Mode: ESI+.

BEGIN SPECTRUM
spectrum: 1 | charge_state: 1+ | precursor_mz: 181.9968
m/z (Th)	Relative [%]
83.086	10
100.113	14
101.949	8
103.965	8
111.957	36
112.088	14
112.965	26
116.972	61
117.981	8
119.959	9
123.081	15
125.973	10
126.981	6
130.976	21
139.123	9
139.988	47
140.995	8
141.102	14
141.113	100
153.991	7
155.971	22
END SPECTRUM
Reads as nickel adduct ion (NiC4H9N2ONa+). The spectrum may be mixed. Observed at 23.6 min. Energy setting: 35.

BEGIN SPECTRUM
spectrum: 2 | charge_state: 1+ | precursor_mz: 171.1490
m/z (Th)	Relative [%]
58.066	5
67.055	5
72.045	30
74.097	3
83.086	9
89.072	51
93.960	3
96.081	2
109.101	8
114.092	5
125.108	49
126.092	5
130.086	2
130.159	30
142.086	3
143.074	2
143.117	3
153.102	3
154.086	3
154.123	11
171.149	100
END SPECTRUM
Likely formula C9H18N2O ([M+H]+, ion C9H19N2O+). Observed at 23.6 min. Energy setting: 35.
Peaks:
  58.066 = C3H8N+
  67.055 = C5H7+
  72.045 = C3H6NO+ loss of C6H13N
  74.097 = C4H12N+ loss of C5H7NO
  83.086 = C6H11+ loss of C3H8N2O
  89.072 = C3H9N2O+ loss of C6H10
  109.101 = C8H13+ loss of CH6N2O
  114.092 = C6H12NO+ loss of C3H7N
  125.108 = C7H13N2+ loss of C2H6O
  126.092 = C7H12NO+ loss of C2H7N
  143.117 = C7H15N2O+ loss of C2H4
  154.123 = C9H16NO+ loss of NH3
  171.149 = C9H19N2O+ precursor

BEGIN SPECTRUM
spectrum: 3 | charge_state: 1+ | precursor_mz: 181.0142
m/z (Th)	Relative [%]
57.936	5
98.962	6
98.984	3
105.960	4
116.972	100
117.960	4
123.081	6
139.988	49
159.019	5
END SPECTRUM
Reads as inorganic or metal-containing ion. Observed at 23.6 min. Energy setting: 35.

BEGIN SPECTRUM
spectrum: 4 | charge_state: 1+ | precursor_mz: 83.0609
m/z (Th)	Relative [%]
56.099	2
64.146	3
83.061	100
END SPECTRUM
Best ion formula, uncertain: C4H7N2+. Another ion of the same compound would help confirm this. Observed at 23.6 min. Energy setting: 35.

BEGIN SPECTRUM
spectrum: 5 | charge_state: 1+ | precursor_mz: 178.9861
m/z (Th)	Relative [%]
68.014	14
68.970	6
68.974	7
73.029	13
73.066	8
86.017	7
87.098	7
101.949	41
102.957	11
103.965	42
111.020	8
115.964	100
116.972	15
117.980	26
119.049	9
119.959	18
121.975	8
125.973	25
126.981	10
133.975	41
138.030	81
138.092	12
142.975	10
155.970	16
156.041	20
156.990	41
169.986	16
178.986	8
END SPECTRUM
Reads as inorganic or metal-containing ion. Observed at 23.7 min. Energy setting: 35.

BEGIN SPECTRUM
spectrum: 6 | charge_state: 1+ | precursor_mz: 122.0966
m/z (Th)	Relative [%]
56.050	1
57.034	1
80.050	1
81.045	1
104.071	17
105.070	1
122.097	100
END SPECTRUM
The ion is C8H12N+. Observed at 23.7 min. Energy setting: 35.

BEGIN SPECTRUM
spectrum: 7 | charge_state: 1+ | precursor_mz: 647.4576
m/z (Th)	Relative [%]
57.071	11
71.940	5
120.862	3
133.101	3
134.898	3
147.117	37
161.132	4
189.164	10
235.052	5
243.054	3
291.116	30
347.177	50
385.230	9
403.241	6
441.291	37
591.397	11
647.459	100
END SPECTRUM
Tentatively Irgafos 168, CC(C)(C)c1ccc(OP(Oc2ccc(C(C)(C)C)cc2C(C)(C)C)Oc2ccc(C(C)(C)C)cc2C(C)(C)C)c(C(C)(C)C)c1 (C42H63O3P, [M+H]+). Class: Benzene and substituted derivatives. Observed at 23.8 min. Energy setting: 35.
Structure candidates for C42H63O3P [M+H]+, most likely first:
  Irgafos 168, CC(C)(C)c1ccc(OP(Oc2ccc(C(C)(C)C)cc2C(C)(C)C)Oc2ccc(C(C)(C)C)cc2C(C)(C)C)c(C(C)(C)C)c1 0.62
  tris(3,5-ditert-butylphenyl) phosphite, CC(C)(C)c1cc(OP(Oc2cc(C(C)(C)C)cc(C(C)(C)C)c2)Oc2cc(C(C)(C)C)cc(C(C)(C)C)c2)cc(C(C)(C)C)c1 0.04
  not listed 0.34
Peaks:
  57.071 = C4H9+
  133.101 = C10H13+
  147.117 = C11H15+
  161.132 = C12H17+
  189.164 = C14H21+
  235.052 = C12H12O3P+
  403.241 = C24H36O3P+
  591.397 = C38H56O3P+ loss of C4H8
  647.459 = C42H64O3P+ precursor

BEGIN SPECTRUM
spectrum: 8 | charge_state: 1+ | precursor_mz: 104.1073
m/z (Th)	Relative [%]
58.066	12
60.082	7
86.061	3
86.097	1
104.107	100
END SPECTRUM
The ion is C5H14NO+. Class: Organonitrogen compounds. A better scan would help confirm this. Observed at 23.9 min. Energy setting: 35.
Peaks:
  58.066 = C3H8N+ loss of C2H6O
  60.082 = C3H10N+ loss of C2H4O
  86.097 = C5H12N+ loss of H2O
  104.107 = C5H14NO+ precursor

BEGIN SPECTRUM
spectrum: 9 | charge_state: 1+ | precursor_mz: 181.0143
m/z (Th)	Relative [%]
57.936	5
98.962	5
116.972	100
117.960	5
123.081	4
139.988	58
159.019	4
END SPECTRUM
Reads as inorganic or metal-containing ion. Observed at 24.0 min. Energy setting: 35.

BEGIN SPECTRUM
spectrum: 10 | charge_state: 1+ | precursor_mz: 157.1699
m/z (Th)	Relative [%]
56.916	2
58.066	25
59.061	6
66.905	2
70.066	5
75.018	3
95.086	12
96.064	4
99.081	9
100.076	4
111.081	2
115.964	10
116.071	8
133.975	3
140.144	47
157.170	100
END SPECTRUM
Best ion formula, uncertain: C9H21N2+. The call may need more than this one scan. The spectrum may be mixed. Observed at 24.1 min. Energy setting: 35.
Peaks:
  58.066 = C3H8N+ loss of C6H13N
  59.061 = C2H7N2+ loss of C7H14
  70.066 = C4H8N+ loss of C5H13N
  140.144 = C9H18N+ loss of NH3
  157.170 = C9H21N2+ precursor

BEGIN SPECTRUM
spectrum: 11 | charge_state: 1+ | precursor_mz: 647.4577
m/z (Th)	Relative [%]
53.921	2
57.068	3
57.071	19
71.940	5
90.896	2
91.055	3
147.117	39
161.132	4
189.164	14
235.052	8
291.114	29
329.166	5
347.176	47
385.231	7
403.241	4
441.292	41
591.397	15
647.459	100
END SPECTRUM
Tentatively Irgafos 168, CC(C)(C)c1ccc(OP(Oc2ccc(C(C)(C)C)cc2C(C)(C)C)Oc2ccc(C(C)(C)C)cc2C(C)(C)C)c(C(C)(C)C)c1 (C42H63O3P, [M+H]+). Class: Benzene and substituted derivatives. Observed at 24.1 min. Energy setting: 35.
Structure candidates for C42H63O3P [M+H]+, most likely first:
  Irgafos 168, CC(C)(C)c1ccc(OP(Oc2ccc(C(C)(C)C)cc2C(C)(C)C)Oc2ccc(C(C)(C)C)cc2C(C)(C)C)c(C(C)(C)C)c1 0.62
  tris(3,5-ditert-butylphenyl) phosphite, CC(C)(C)c1cc(OP(Oc2cc(C(C)(C)C)cc(C(C)(C)C)c2)Oc2cc(C(C)(C)C)cc(C(C)(C)C)c2)cc(C(C)(C)C)c1 0.04
  not listed 0.34
Peaks:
  57.068 = C4H9+
  57.071 = C4H9+
  91.055 = C7H7+
  147.117 = C11H15+
  161.132 = C12H17+
  189.164 = C14H21+
  403.241 = C24H36O3P+
  591.397 = C38H56O3P+ loss of C4H8
  647.459 = C42H64O3P+ precursor

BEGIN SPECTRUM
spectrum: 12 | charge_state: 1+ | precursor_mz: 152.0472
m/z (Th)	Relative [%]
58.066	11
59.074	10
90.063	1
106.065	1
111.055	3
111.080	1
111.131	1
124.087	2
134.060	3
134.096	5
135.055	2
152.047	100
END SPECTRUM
Tentatively Caprolactam, OC1=NCCCCC1 (C6H11NO, [M+K]+). Another ion of the same compound would help confirm this. Observed at 24.1 min. Energy setting: 35.
Peaks:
  58.066 = C3H8N+ loss of C3H3KO
  152.047 = C6H11KNO+ precursor

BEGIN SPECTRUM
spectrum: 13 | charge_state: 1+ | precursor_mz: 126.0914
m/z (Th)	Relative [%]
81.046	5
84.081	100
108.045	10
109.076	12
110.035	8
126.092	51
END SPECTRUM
Best ion formula, uncertain: C7H12NO+. The spectrum may be mixed. Observed at 24.2 min. Energy setting: 35.
Peaks:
  84.081 = C5H10N+ loss of C2H2O
  126.092 = C7H12NO+ precursor

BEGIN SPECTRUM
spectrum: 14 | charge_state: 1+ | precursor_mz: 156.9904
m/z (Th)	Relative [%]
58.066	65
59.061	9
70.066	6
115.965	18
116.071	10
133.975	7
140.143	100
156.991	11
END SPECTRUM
Unknown. The spectrum may be mixed. Observed at 24.2 min. Energy setting: 35.

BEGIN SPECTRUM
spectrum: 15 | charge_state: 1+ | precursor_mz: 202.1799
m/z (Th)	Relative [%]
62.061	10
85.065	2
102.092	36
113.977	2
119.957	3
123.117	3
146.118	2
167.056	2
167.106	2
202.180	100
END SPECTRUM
Tentatively 4-Hydroxy-1-(2-hydroxyethyl)-2,2,6,6-tetramethylpiperidine, CC1(C)CC(O)CC(C)(C)N1CCO or a related isomer (C11H23NO2, [M+H]+). Class: Piperidines. Observed at 24.2 min. Energy setting: 35.
Structure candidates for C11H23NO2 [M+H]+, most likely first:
  4-Hydroxy-1-(2-hydroxyethyl)-2,2,6,6-tetramethylpiperidine, CC1(C)CC(O)CC(C)(C)N1CCO 0.39
  1-(2-hydroxyethyl)-2,2,5,6-tetramethylpiperidin-4-ol, CC1C(O)CC(C)(C)N(CCO)C1C 0.04
  1-(2-hydroxyethyl)-2,2,5,5-tetramethylpiperidin-4-ol, CC1(C)CN(CCO)C(C)(C)CC1O 0.04
  not listed 0.53
Peaks:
  62.061 = C2H8NO+
  85.065 = C5H9O+
  102.092 = C5H12NO+
  123.117 = C9H15+ loss of C2H9NO2
  146.118 = C7H16NO2+ loss of C4H8
  202.180 = C11H24NO2+ precursor

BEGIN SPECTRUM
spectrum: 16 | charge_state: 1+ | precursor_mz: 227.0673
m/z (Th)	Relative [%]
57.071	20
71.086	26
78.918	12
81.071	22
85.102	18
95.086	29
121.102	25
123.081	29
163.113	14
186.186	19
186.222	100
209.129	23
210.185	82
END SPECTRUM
Low-mass fragments fit 85.102 C6H13+, 81.071 C6H9+, 71.086 C5H11+, 57.071 C4H9+. Observed at 24.2 min. Energy setting: 35.

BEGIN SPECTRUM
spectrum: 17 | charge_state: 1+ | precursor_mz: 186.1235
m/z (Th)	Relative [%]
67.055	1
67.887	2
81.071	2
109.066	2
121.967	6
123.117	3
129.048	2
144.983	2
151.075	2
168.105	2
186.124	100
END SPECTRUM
Low-mass fragments fit 81.071 C6H9+, 67.055 C5H7+. The spectrum may be mixed. Observed at 24.2 min. Energy setting: 35.

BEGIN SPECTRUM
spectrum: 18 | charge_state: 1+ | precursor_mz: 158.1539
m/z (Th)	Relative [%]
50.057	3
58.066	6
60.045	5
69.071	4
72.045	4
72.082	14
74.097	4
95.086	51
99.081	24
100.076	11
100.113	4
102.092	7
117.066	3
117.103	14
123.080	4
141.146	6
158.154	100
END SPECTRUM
Likely formula C9H19NO ([M+H]+, ion C9H20NO+). The spectrum may be mixed. Observed at 24.2 min. Energy setting: 35.
Peaks:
  58.066 = C3H8N+
  60.045 = C2H6NO+ loss of C7H14
  69.071 = C5H9+ loss of C4H11NO
  72.045 = C3H6NO+ loss of C6H14
  72.082 = C4H10N+ loss of C5H10O
  74.097 = C4H12N+ loss of C5H8O
  95.086 = C7H11+ loss of C2H9NO
  99.081 = C6H11O+ loss of C3H9N
  100.076 = C5H10NO+ loss of C4H10
  100.113 = C6H14N+ loss of C3H6O
  102.092 = C5H12NO+ loss of C4H8
  158.154 = C9H20NO+ precursor

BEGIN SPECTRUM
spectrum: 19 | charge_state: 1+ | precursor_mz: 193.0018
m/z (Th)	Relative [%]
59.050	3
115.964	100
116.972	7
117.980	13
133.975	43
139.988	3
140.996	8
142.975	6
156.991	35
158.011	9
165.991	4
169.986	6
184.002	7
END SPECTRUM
Reads as inorganic or metal-containing ion. Observed at 24.2 min. Energy setting: 35.
